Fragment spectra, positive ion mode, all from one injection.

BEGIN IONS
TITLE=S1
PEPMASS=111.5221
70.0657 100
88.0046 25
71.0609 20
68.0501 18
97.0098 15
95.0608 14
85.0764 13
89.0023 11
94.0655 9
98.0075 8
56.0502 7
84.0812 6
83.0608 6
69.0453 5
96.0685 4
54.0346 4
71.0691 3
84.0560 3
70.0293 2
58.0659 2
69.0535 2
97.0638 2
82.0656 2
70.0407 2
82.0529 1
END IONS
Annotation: Not annotated. Observed at 597 s.

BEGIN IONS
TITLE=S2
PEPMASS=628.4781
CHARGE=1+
239.0547 100 C11H11O6+
149.0598 92 C9H9O2+
221.0441 62 C11H9O5+
295.1171 48 C15H19O6+
193.0495 42 C10H9O4+
179.0343 38 C9H7O4+
151.0385 29 C8H7O3+
313.1272 29 C15H21O7+
125.0235 27 C6H5O3+
369.1906 21
147.0438 18 C9H7O2+
121.0649 18 C8H9O+
71.0861 10 C5H11+
165.0540 10
57.0706 8 C4H9+
137.0592 7 C8H9O2+
175.0400 6 C10H7O3+
177.0543 5 C10H9O3+
179.0471 5
195.0660 5 C10H11O4+
377.9955 4
145.1928 4
END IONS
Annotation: Ion C35H66NO8+, likely [M+NH4]+ of C35H62O8; structure open. (p = 0.81). Observed at 598 s.

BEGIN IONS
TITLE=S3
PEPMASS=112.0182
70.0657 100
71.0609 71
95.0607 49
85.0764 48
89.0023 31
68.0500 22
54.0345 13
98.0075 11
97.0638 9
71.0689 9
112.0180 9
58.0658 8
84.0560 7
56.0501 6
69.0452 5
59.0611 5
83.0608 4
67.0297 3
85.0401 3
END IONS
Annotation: Unknown. Observed at 599 s.

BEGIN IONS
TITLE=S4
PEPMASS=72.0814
72.0813 100 precursor
55.0549 28 C4H7+ (loss of NH3)
57.0580 10
56.0502 2 C3H6N+ (loss of CH4)
55.0186 2
70.0656 1
53.0392 1
54.0346 1
END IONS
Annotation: Ion C4H10N+, likely [M+H]+ of C4H9N; structure open. (p = 0.90). Observed at 599 s.
Possible structures (probability): Pyrrolidine, C1CCNC1 as [M+H]+ (0.42); 1-amino-2-methylpropan-2-ol, CC(C)(O)CN as [M+H-H2O]+ (0.05); something else (0.53)

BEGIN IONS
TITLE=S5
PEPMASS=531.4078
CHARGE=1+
105.0008 100 C3H5O2S+
57.0706 28 C4H9+
71.0860 20 C5H11+
73.0290 18 C3H5O2+
85.1017 11 C6H13+
77.0062 8 C2H5OS+
345.2084 8 C18H33O4S+
55.0185 6 C3H3O+
97.1015 4
58.9957 3
111.1169 3
83.0860 3
69.0707 2
123.0114 2
62.9906 2
374.0308 2
303.3593 2
384.9996 2
198.1557 2
56.9300 2
101.0524 2
73.9876 2
141.1881 2
END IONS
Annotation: [M+H]+ of C30H58O5S; probably CCCCCCCCCCCCOC(=O)CCSCCC(=O)OCCCCCCC(O)CCCCC or a near isomer. (p = 0.87). Observed at 600 s.
Possible structures for C30H58O5S [M+H]+ (probability): Didodecyl 3,3'-sulphinylbispropionate, CCCCCCCCCCCCOC(=O)CC[S+]([O-])CCC(=O)OCCCCCCCCCCCC (0.30); CCCCCCCCCCCCOC(=O)CCSCCC(=O)OCCCCCCC(O)CCCCC (0.05); CCCCCCCCCCCCOC(=O)CCSCC(O)C(=O)OCCCCCCCCCCCC (0.04); CC(C)CCCCCCCCCOC(=O)CC[S+]([O-])CCC(=O)OCCCCCCCCCC(C)C (in silico) (0.03); CCCCCCCCCCCCOC(=O)CCSCCC(=O)OCCCCCCCCCCCCO (in silico) (0.03); something else (0.55)

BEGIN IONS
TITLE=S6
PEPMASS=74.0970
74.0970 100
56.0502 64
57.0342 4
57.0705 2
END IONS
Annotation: Best ion formula, uncertain: C4H12N+. Observed at 601 s.

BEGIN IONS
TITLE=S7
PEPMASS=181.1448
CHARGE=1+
99.0557 100
116.9721 99
139.9876 62
181.1447 61 precursor
139.0978 51 C6H11N4+ (loss of C3H6)
122.0713 44 C6H8N3+ (loss of C3H9N)
98.0716 42 C4H8N3+ (loss of C5H9N)
123.0919 37 C7H11N2+ (loss of C2H6N2)
138.1024 36 C7H12N3+ (loss of C2H5N)
164.1182 35 C9H14N3+ (loss of NH3)
97.0762 35 C5H9N2+ (loss of C4H8N2)
111.0917 26 C6H11N2+ (loss of C3H6N2)
70.0656 25 C4H8N+
56.0502 22 C3H6N+
95.0607 21 C5H7N2+ (loss of C4H10N2)
57.9356 19
110.0714 19 C5H8N3+ (loss of C4H9N)
83.0610 18 C4H7N2+ (loss of C5H10N2)
57.0455 17 C2H5N2+
112.0872 17 C5H10N3+ (loss of C4H7N)
139.0868 17
139.0614 16
81.0452 16 C4H5N2+
82.0657 16 C5H8N+ (loss of C4H9N3)
98.9617 16
68.0501 15 C4H6N+
136.0870 14 C7H10N3+ (loss of C2H7N)
85.0766 14 C4H9N2+ (loss of C5H8N2)
109.0766 13 C6H9N2+ (loss of C3H8N2)
59.0610 8 C2H7N2+
140.1181 7 C7H14N3+ (loss of C2H3N)
58.0659 7 C3H8N+
69.0454 6 C3H5N2+
164.0820 6
71.0609 6 C3H7N2+
111.9686 6
END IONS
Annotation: Best ion formula, uncertain: C9H17N4+. (p = 0.68). Observed at 601 s.

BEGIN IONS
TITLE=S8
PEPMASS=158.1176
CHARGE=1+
112.1123 100 C7H14N+ (loss of CH2O2)
87.0557 91
86.0969 81 C5H12N+ (loss of C3H4O2)
56.0502 34 C3H6N+
102.0916 27 C5H12NO+ (loss of C3H4O)
102.0554 24 C4H8NO2+ (loss of C4H8)
158.1176 21 precursor
69.0704 21 C5H9+ (loss of C3H7NO2)
59.0610 16
70.0657 15 C4H8N+ (loss of C4H8O2)
100.0762 10 C5H10NO+ (loss of C3H6O)
57.0706 10 C4H9+
130.1226 9 C7H16NO+ (loss of CO)
98.0715 9
99.0557 5
85.0762 4
60.0451 4
72.0814 3
101.0714 3
112.0504 3
58.0659 3
73.0455 2
99.0808 2
140.0816 2
57.0458 2
81.0453 2
98.0971 2
73.0768 2
95.0858 2
79.8977 2
116.0828 2
END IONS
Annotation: Ion C8H16NO2+, likely [M+H]+ of C8H15NO2; structure open. (p = 0.85). Observed at 601 s.
Possible structures for C8H15NO2 [M+H]+ (probability): 2-(ethenylamino)-4-methylpentanoic acid, C=CNC(CC(C)C)C(=O)O (0.13); 2-methyl-4-(2-methylpropyl)-1,3-oxazolidin-5-one, CC(C)CC1NC(C)OC1=O (0.04); something else (0.83)

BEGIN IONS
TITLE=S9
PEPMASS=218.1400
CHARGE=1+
218.1404 100 precursor
180.0770 45
176.0931 32 C8H10N5+ (loss of C3H6)
136.0870 32 C7H10N3+ (loss of C4H6N2)
97.0764 18 C5H9N2+
109.0766 18 C6H9N2+
177.1132 15
175.0978 14 C9H11N4+ (loss of C2H5N)
95.0607 13 C5H7N2+
110.0718 13 C5H8N3+
161.0821 12 C8H9N4+ (loss of C3H7N)
121.0760 12 C7H9N2+ (loss of C4H7N3)
68.0497 11 C4H6N+
171.0672 11
132.8211 10
201.1133 10 C11H13N4+ (loss of NH3)
149.0820 10 C7H9N4+ (loss of C4H7N)
122.0713 9 C6H8N3+ (loss of C5H8N2)
59.9335 7
END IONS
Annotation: Composition C11H16N5+; not identified further. A better scan would help confirm this. (p = 0.91). Observed at 601 s.

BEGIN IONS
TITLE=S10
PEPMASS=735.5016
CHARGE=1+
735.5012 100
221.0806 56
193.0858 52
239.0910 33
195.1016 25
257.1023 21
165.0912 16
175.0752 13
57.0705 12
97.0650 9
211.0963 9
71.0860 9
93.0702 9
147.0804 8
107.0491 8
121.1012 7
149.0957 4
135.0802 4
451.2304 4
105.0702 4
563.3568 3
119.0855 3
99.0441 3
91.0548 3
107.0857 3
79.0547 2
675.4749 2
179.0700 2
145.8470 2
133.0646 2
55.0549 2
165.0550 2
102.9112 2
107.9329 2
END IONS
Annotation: Fragments with one fitting formula: 121.1012 C9H13+, 119.0855 C9H11+, 107.0857 C8H11+, 105.0702 C8H9+, 93.0702 C7H9+, 91.0548 C7H7+, 71.0860 C5H11+, 57.0705 C4H9+. Tentative formulas, best first: C42H71O10+ 0.12. Observed at 602 s.

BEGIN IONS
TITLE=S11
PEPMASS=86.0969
86.0968 100 precursor
58.0658 57 C3H8N+ (loss of C2H4)
69.0705 24 C5H9+ (loss of NH3)
69.0579 11
71.0608 9
68.0501 9
69.0534 8
55.0186 7
71.0735 7
69.0341 6
57.0580 5
70.0657 4 C4H8N+ (loss of CH4)
59.0691 4
56.0501 3 C3H6N+ (loss of C2H6)
55.0549 3 C4H7+ (loss of CH5N)
57.0453 1
53.0029 1
50.9957 1
END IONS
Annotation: Ion C5H12N+, likely [M+H]+ of C5H11N; structure open. Likely class: Organonitrogen compounds. (p = 0.79). Observed at 602 s.

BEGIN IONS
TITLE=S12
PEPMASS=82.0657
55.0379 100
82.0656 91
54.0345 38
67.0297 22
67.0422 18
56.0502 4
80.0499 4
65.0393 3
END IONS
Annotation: Ion C5H8N+, likely [M+H]+ of C5H7N; structure open. Observed at 602 s.

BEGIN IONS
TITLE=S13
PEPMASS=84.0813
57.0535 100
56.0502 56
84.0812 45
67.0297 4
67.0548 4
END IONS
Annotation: Ion C5H10N+, likely [M+H]+ of C5H9N; structure open. Observed at 602 s.

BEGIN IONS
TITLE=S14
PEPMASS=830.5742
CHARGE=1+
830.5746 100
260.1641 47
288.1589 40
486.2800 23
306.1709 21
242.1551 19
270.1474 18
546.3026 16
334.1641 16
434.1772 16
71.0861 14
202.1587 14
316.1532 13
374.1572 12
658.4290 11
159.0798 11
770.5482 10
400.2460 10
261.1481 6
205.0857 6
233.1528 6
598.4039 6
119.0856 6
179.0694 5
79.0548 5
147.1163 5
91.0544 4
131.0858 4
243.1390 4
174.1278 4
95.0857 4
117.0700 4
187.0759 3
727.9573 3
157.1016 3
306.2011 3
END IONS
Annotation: Fragments with one fitting formula: 174.1278 C12H16N+, 157.1016 C12H13+, 147.1163 C11H15+, 131.0858 C10H11+, 119.0856 C9H11+, 117.0700 C9H9+, 95.0857 C7H11+, 91.0544 C7H7+, 79.0548 C6H7+, 71.0861 C5H11+. Observed at 603 s.

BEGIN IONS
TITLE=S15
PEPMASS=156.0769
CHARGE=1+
110.0715 100 C5H8N3+ histidine immonium
69.0453 63 C3H5N2+ (loss of C3H5NO2)
98.0477 32
156.0801 23
139.0742 22 C6H9N3O+•
98.0968 20
114.0664 13 C4H8N3O+ (loss of C2H2O)
72.0813 13 C4H10N+ (loss of C2N2O2)
97.0762 12 C5H9N2+ (loss of CHNO2)
58.0658 12 C3H8N+ (loss of C3H2N2O2)
70.0657 12 C4H8N+ (loss of C2H2N2O2)
112.0874 10 C5H10N3+ (loss of CO2)
56.0503 10 C3H6N+
111.0917 8
113.1074 8
139.1228 8
59.0610 6 C2H7N2+ (loss of C4H3NO2)
71.0609 6 C3H7N2+ (loss of C3H3NO2)
115.1060 5
55.0548 3
83.0608 3
139.0854 3
98.0719 3
86.0970 3
68.0500 3
114.1027 3
138.1022 3
85.0400 2
84.0558 2
99.0920 2
84.0810 2
96.0446 2
95.0606 2
96.0810 2
111.0554 2
109.0761 2
END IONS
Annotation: [M+H]+ of C6H9N3O2, probably histidine, NC(Cc1c[nH]cn1)C(=O)O. (p = 0.75). Observed at 603 s.
Possible structures for C6H9N3O2 [M+H]+ (probability): histidine, NC(Cc1c[nH]cn1)C(=O)O (0.75); something else (0.25)

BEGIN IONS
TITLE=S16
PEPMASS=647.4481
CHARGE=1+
647.4476 100 precursor
193.0495 14 C10H9O4+
149.0596 13 C9H9O2+
229.0704 9 C10H13O6+
211.0599 8 C10H11O5+
165.0542 7 C9H9O3+
147.0444 5 C9H7O2+
71.0859 5 C5H11+
535.3239 5 C28H48NaO8+
121.0647 5 C8H9O+
57.0705 4 C4H9+
423.1986 4 C20H32NaO8+
137.0595 4 C8H9O2+
175.0385 3 C10H7O3+
93.0700 3 C7H9+
91.0546 3 C7H7+
363.1783 2 C18H28NaO6+
103.0544 1 C8H7+
475.3019 1 C26H44NaO6+
587.4324 1
151.0390 1 C8H7O3+
81.0697 1 C6H9+
576.3799 1
153.0575 1
247.9595 1
238.0871 1
237.0832 1
END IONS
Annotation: Ion C36H64NaO8+, likely [M+Na]+ of C36H64O8; structure open. Another ion of the same compound would help confirm this. (p = 0.71). Observed at 604 s.

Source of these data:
Acquired on: Q Exactive Plus
Setting: city: Blue Springs
Extract: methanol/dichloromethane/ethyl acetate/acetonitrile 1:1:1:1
State: MO
Method: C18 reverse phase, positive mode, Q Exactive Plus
Material: backyard soil
Study: Universtiy of Oklahoma USA soils 2019
Keywords: soil, citizen science
